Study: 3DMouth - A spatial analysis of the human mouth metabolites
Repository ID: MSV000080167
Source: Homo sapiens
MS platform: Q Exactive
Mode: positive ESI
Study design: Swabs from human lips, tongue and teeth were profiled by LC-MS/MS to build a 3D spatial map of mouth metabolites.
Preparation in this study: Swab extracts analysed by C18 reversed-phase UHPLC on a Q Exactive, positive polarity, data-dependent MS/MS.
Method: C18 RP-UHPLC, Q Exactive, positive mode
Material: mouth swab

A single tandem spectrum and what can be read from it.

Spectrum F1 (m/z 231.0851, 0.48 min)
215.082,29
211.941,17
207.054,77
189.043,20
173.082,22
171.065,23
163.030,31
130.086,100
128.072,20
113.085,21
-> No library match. No formula scored well. Precursor loses C2H4O2 to 171.065. Low-mass fragments fit 128.072 C6H10NO2+.
